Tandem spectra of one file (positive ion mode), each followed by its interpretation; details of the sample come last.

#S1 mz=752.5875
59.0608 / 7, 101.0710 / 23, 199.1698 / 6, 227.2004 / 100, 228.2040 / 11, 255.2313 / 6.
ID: Tentatively CCCCCCCCCCCC(=O)OCCOCCOCCOCCOCCOCCOCCOCCOC(=O)CCCCCCCCCCC or a related isomer (C40H78O11, [M+NH4]+). Estimated probability 0.65. Retention 566 s.
Structure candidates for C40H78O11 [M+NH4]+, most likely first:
- 65% CCCCCCCCCCCC(=O)OCCOCCOCCOCCOCCOCCOCCOCCOC(=O)CCCCCCCCCCC
- 35% other
Peak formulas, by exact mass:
- 199.1698: C12H23O2+
- 227.2004: C14H27O2+
- 255.2313: C16H31O2+

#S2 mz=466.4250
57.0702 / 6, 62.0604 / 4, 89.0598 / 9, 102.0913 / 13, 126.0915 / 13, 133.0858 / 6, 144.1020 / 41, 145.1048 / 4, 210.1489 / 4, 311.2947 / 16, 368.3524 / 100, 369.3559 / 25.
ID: Best ion formula, uncertain: C29H56NO3+. Estimated probability 0.64. Retention 568 s.
Structure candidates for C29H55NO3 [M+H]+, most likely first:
- 14% CCCCCCCCCCCCCCCCCC(=O)OCCN1C(C)(C)CC(=O)CC1(C)C (in silico)
- 86% other
Peak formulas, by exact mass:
- 57.0702: C4H9+
- 62.0604: C2H8NO+
- 102.0913: C5H12NO+
- 126.0915: C7H12NO+
- 144.1020: C7H14NO2+
- 210.1489: C12H20NO2+
- 311.2947: C20H39O2+
- 368.3524: C23H46NO2+

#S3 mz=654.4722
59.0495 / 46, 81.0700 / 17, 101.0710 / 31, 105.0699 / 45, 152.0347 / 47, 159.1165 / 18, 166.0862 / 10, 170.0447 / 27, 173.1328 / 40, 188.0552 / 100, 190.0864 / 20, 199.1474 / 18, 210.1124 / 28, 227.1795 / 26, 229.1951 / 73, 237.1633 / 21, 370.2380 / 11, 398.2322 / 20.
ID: Best ion formula, uncertain: C40H64NO6+. Estimated probability 0.70. Retention 571 s.
Peak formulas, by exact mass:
- 59.0495: C3H7O+
- 81.0700: C6H9+
- 105.0699: C8H9+
- 152.0347: C7H6NO3+
- 166.0862: C9H12NO2+
- 170.0447: C7H8NO4+
- 188.0552: C7H10NO5+
- 190.0864: C11H12NO2+
- 199.1474: C15H19+
- 210.1124: C11H16NO3+
- 227.1795: C17H23+
- 229.1951: C17H25+
- 237.1633: C18H21+
- 370.2380: C23H32NO3+
- 398.2322: C24H32NO4+

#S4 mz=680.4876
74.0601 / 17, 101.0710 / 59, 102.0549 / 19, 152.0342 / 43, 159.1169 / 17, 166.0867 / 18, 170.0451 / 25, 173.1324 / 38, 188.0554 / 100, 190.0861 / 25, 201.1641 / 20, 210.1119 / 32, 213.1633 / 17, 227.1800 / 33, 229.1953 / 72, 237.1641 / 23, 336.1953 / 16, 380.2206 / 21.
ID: Small ions: 170.0451 C7H8NO4+, 166.0867 C9H12NO2+, 102.0549 C4H8NO2+, 101.0710 C4H9N2O+, 74.0601 C3H8NO+. Retention 573 s.

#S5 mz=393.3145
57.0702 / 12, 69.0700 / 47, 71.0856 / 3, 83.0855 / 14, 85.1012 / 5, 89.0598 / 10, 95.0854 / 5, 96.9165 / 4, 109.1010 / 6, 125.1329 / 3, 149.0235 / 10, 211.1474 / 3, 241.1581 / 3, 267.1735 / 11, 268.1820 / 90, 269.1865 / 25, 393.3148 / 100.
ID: Tentatively Ergosta-4,6,8(14),22-tetraen-3-one, CC(C)C(C)C=CC(C)C1CCC2=C3C=CC4=CC(=O)CCC4(C)C3CCC21C (C28H40O, [M+H]+). Estimated probability 0.65. Retention 574 s.
Structure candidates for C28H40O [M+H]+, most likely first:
- 65% Ergosta-4,6,8(14),22-tetraen-3-one, CC(C)C(C)C=CC(C)C1CCC2=C3C=CC4=CC(=O)CCC4(C)C3CCC21C
- 35% other
Peak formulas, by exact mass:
- 57.0702: C4H9+
- 69.0700: C5H9+
- 83.0855: C6H11+
- 85.1012: C6H13+
- 95.0854: C7H11+
- 109.1010: C8H13+
- 267.1735: C19H23O+
- 268.1820: C19H24O+•
- 393.3148: C28H41O+ precursor

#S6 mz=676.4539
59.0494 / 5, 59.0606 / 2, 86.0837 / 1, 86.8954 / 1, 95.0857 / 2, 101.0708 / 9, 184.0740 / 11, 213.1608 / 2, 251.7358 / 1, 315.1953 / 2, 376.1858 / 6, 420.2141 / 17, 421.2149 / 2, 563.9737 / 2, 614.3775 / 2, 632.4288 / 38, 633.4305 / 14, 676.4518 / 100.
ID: Best ion formula, uncertain: C40H63NNaO6+. Another ion of the same compound would help confirm this. Estimated probability 0.69. Retention 574 s.
Peak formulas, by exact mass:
- 59.0494: C3H7O+
- 95.0857: C7H11+
- 184.0740: C10H11NNaO+
- 315.1953: C20H27O3+
- 376.1858: C19H29NaO6+•
- 420.2141: C24H31NNaO4+
- 676.4518: C40H63NNaO6+ precursor

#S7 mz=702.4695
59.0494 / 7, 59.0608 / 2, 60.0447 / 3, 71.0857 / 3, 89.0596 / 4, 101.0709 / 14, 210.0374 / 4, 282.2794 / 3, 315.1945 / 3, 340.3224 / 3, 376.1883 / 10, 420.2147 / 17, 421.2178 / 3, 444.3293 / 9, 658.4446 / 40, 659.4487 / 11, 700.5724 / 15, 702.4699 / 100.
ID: Small ions: 101.0709 C4H9N2O+, 89.0596 C4H9O2+, 71.0857 C5H11+, 60.0447 C2H6NO+, 59.0608 C2H7N2+, 59.0494 C3H7O+. Retention 576 s.

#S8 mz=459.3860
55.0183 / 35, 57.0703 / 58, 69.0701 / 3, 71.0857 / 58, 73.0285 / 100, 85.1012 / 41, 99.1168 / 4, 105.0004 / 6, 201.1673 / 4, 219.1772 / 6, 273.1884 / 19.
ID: Small ions: 85.1012 C6H13+, 73.0285 C3H5O2+, 71.0857 C5H11+, 57.0703 C4H9+, 55.0183 C3H3O+. Ranked ion formulas (unconfirmed): C27H55O3S+, score 0.45. Retention 576 s.

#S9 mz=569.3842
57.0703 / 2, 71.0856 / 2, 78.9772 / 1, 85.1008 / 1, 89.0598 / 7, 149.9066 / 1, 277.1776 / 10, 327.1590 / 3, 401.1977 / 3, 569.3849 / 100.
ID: Small ions: 89.0598 C4H9O2+, 85.1008 C6H13+, 71.0856 C5H11+, 57.0703 C4H9+. Possible markers: 89.0598 (polyethylene glycol unit). Ranked ion formulas (unconfirmed): C30H58NaO6S+, score 0.22; C36H49N4O2+, score 0.11. Retention 579 s.

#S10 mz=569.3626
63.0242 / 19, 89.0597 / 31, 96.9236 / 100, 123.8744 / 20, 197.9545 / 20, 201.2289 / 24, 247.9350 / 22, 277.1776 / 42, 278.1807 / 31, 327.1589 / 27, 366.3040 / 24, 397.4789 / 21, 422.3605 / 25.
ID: Best ion formula, uncertain: C30H58KO5S+. Another ion of the same compound would help confirm this. Retention 579 s.

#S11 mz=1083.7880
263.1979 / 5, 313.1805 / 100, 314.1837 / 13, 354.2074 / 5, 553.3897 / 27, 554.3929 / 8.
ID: [2M+Na]+ of C30H58O5S; probably CCCCCCCCCCCCOC(=O)CCSCCC(=O)OCCCCCCC(O)CCCCC or a near isomer. Another ion of the same compound would help confirm this. Estimated probability 0.80. Retention 581 s.
Peak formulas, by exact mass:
- 263.1979: C15H28NaO2+

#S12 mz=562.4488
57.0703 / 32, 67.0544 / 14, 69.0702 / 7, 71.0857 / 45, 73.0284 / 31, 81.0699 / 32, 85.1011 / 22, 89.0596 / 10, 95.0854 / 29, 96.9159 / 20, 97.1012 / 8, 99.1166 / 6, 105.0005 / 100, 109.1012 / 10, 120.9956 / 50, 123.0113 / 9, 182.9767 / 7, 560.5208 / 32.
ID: Small ions: 109.1012 C8H13+, 99.1166 C7H15+, 97.1012 C7H13+, 95.0854 C7H11+, 89.0596 C4H9O2+, 85.1011 C6H13+, 81.0699 C6H9+, 73.0284 C3H5O2+, 71.0857 C5H11+, 69.0702 C5H9+, 67.0544 C5H7+, 57.0703 C4H9+. Ranked ion formulas (unconfirmed): C31H64NO5S+, score 0.09. Retention 581 s.

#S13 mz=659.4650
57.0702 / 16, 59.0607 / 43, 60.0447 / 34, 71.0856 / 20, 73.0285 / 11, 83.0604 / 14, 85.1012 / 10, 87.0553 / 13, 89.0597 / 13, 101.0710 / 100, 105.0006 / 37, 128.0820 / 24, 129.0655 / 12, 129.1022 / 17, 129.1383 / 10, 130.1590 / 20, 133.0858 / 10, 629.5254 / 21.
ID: Small ions: 133.0858 C6H13O3+, 130.1590 C8H20N+, 129.1383 C7H17N2+, 129.1022 C6H13N2O+, 129.0655 C5H9N2O2+, 128.0820 C5H10N3O+, 101.0710 C4H9N2O+, 89.0597 C4H9O2+, 87.0553 C3H7N2O+, 85.1012 C6H13+, 83.0604 C4H7N2+, 73.0285 C3H5O2+, 71.0856 C5H11+, 60.0447 C2H6NO+, 59.0607 C2H7N2+, 57.0702 C4H9+. Retention 581 s.

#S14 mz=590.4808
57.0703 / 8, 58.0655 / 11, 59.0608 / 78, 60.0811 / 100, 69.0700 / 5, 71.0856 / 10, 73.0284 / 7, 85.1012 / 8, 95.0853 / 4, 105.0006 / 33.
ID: Small ions: 85.1012 C6H13+, 73.0284 C3H5O2+, 71.0856 C5H11+, 60.0811 C3H10N+, 59.0608 C2H7N2+, 58.0655 C3H8N+, 57.0703 C4H9+. Retention 581 s.

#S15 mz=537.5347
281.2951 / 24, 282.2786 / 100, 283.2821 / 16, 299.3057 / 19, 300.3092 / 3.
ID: Tentatively N-[2-(hexadecanoylamino)ethyl]hexadecanamide, CCCCCCCCCCCCCCCC(=O)NCCNC(=O)CCCCCCCCCCCCCCC or a related isomer (C34H68N2O2, [M+H]+). Class: Fatty Acyls. Estimated probability 0.68. Retention 584 s.
Structure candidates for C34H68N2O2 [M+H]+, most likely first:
- 68% N-[2-(hexadecanoylamino)ethyl]hexadecanamide, CCCCCCCCCCCCCCCC(=O)NCCNC(=O)CCCCCCCCCCCCCCC
- 32% other
Peak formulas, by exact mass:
- 281.2951: C18H37N2+
- 282.2786: C18H36NO+
- 299.3057: C18H39N2O+

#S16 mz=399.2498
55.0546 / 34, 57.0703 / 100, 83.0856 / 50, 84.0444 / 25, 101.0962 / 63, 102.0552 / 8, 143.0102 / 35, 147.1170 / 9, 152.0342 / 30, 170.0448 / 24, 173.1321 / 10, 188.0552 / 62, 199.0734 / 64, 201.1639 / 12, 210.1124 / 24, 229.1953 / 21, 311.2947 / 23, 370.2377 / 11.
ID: Tentatively Tri(butoxyethyl)phosphate, CCCCOCCOP(=O)(OCCOCCCC)OCCOCCCC (C18H39O7P, [M+H]+). Estimated probability 0.61. Retention 584 s.
Structure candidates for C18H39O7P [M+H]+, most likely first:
- 61% Tri(butoxyethyl)phosphate, CCCCOCCOP(=O)(OCCOCCCC)OCCOCCCC
- 6% tris(2-butan-2-yloxyethyl) phosphate, CCC(C)OCCOP(=O)(OCCOC(C)CC)OCCOC(C)CC
- 3% tris[2-(2-methylpropoxy)ethyl] phosphate, CC(C)COCCOP(=O)(OCCOCC(C)C)OCCOCC(C)C
- 30% other
Peak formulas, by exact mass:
- 55.0546: C4H7+
- 57.0703: C4H9+
- 83.0856: C6H11+
- 101.0962: C6H13O+
- 143.0102: C2H8O5P+
- 147.1170: C11H15+
- 199.0734: C6H16O5P+
- 201.1639: C15H21+
- 229.1953: C17H25+

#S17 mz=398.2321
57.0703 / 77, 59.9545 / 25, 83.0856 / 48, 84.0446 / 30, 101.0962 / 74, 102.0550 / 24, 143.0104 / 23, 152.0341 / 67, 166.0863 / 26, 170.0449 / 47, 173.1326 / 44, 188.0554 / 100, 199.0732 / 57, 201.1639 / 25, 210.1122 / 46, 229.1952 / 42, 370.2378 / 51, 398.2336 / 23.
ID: Composition C24H32NO4+; not identified further. Another ion of the same compound would help confirm this. Estimated probability 0.96. Retention 586 s.
Peak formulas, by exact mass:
- 57.0703: C4H9+
- 83.0856: C6H11+
- 84.0446: C4H6NO+
- 101.0962: C6H13O+
- 102.0550: C4H8NO2+
- 152.0341: C7H6NO3+
- 166.0863: C9H12NO2+
- 170.0449: C7H8NO4+
- 201.1639: C15H21+
- 210.1122: C11H16NO3+
- 229.1952: C17H25+
- 370.2378: C23H32NO3+
- 398.2336: C24H32NO4+ precursor

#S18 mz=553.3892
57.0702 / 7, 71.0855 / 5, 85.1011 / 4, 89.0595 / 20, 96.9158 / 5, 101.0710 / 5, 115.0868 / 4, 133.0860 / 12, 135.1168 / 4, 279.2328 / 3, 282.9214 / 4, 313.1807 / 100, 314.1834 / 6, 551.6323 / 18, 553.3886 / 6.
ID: Tentatively CCCCCCCCCCCCOC(=O)CCSCCC(=O)OCCCCCCC(O)CCCCC or a related isomer (C30H58O5S, [M+Na]+). Class: Carboxylic acids and derivatives. Another ion of the same compound would help confirm this. Estimated probability 0.62. Retention 589 s.
Peak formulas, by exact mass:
- 57.0702: C4H9+
- 71.0855: C5H11+
- 85.1011: C6H13+
- 135.1168: C10H15+
- 313.1807: C15H30NaO3S+
- 553.3886: C30H58NaO5S+ precursor

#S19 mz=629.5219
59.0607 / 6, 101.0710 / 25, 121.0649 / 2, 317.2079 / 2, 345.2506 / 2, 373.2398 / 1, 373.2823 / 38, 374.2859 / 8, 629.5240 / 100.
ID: Small ions: 121.0649 C8H9O+, 101.0710 C4H9N2O+, 59.0607 C2H7N2+. Retention 589 s.

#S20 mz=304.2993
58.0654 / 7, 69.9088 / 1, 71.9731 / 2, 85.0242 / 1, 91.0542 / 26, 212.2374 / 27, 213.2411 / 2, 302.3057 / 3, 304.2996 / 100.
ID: [M]+ of C21H38N; probably Benzododecinium, CCCCCCCCCCCC[N+](C)(C)Cc1ccccc1 or a near isomer. Estimated probability 0.79. Retention 589 s.
Structure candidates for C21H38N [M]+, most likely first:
- 79% Benzododecinium, CCCCCCCCCCCC[N+](C)(C)Cc1ccccc1
- 21% other
Peak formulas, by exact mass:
- 58.0654: C3H8N+
- 91.0542: C7H7+
- 212.2374: C14H30N+
- 304.2996: C21H38N+ precursor

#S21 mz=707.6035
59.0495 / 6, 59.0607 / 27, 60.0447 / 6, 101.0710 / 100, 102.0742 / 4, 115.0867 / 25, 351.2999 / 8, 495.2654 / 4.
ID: Small ions: 115.0867 C5H11N2O+, 101.0710 C4H9N2O+, 60.0447 C2H6NO+, 59.0607 C2H7N2+, 59.0495 C3H7O+. Retention 589 s.

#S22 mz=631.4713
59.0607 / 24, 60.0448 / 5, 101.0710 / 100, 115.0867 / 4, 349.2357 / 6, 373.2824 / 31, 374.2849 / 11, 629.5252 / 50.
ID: Small ions: 101.0710 C4H9N2O+, 60.0448 C2H6NO+, 59.0607 C2H7N2+. Retention 591 s.

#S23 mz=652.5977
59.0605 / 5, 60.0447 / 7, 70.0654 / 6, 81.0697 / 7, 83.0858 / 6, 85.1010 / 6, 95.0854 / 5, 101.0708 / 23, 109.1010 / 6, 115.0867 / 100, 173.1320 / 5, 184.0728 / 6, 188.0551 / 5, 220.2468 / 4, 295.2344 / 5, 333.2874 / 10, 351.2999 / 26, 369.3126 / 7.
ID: Small ions: 115.0867 C5H11N2O+, 109.1010 C8H13+, 101.0708 C4H9N2O+, 95.0854 C7H11+, 85.1010 C6H13+, 83.0858 C6H11+, 81.0697 C6H9+, 70.0654 C4H8N+, 60.0447 C2H6NO+. Retention 592 s.

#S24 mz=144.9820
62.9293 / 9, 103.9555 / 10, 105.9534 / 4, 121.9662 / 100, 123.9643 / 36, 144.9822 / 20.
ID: Reads as inorganic or metal-containing ion. Estimated probability 0.80. Retention 592 s.

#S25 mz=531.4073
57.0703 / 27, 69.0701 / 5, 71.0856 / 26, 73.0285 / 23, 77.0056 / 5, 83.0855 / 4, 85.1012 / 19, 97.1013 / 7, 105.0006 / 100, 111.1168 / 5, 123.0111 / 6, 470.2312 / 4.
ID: [M+H]+ of C30H58O5S; probably CCCCCCCCCCCCOC(=O)CCSCCC(=O)OCCCCCCC(O)CCCCC or a near isomer. Estimated probability 0.87. Retention 596 s.
Structure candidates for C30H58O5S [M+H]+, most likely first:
- 30% Didodecyl 3,3'-sulphinylbispropionate, CCCCCCCCCCCCOC(=O)CC[S+]([O-])CCC(=O)OCCCCCCCCCCCC
- 5% CCCCCCCCCCCCOC(=O)CCSCCC(=O)OCCCCCCC(O)CCCCC
- 4% CCCCCCCCCCCCOC(=O)CCSCC(O)C(=O)OCCCCCCCCCCCC
- 3% CC(C)CCCCCCCCCOC(=O)CC[S+]([O-])CCC(=O)OCCCCCCCCCC(C)C (in silico)
- 3% CCCCCCCCCCCCOC(=O)CCSCCC(=O)OCCCCCCCCCCCCO (in silico)
- 55% other
Peak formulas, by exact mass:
- 57.0703: C4H9+
- 69.0701: C5H9+
- 71.0856: C5H11+
- 73.0285: C3H5O2+
- 77.0056: C2H5OS+
- 83.0855: C6H11+
- 85.1012: C6H13+
- 97.1013: C7H13+
- 105.0006: C3H5O2S+
- 111.1168: C8H15+
- 123.0111: C3H7O3S+

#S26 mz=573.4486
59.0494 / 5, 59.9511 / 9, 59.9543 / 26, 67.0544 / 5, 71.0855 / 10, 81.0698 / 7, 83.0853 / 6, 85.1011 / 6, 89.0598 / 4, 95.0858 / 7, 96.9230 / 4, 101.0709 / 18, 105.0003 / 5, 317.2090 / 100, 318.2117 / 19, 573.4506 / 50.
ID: Best ion formula, uncertain: C34H62NaO5+. Estimated probability 0.75. Retention 599 s.
Structure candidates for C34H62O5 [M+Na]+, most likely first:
- 5% CCCCCCCCCCCCCCCC(=O)OC1C=CC(=O)OC(CCCCC)CCCCCC(O)CC1 (in silico)
- 4% CCCCCCCCCCCCCCCC(=O)OC1C=CC(=O)OC(C)CCCCCCCCCCCC1O (in silico)
- 3% CCCCCC=CC1OC1C(CCCCCCCC(=O)O)OC(=O)CCCCCCCCCCCCCCC (in silico)
- 88% other
Peak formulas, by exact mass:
- 59.0494: C3H7O+
- 67.0544: C5H7+
- 71.0855: C5H11+
- 81.0698: C6H9+
- 83.0853: C6H11+
- 85.1011: C6H13+
- 95.0858: C7H11+
- 317.2090: C18H30NaO3+
- 573.4506: C34H62NaO5+ precursor

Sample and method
Organisms in the study include: Alternaria sp. CIGOM4, Penicillium echinulatum CONTIG4, Biatriospora sp. CIGOM2, Penicillium sp. CIGOM10
Acquired on: Q Exactive Plus
Sample metadata: extract: methanol-chloroform 1:1, defatted with hexane; material: fungal solid rice culture extract
Study: SELECTED DEEP SEA SEDIMENT FUNGI CIGOM 20211012
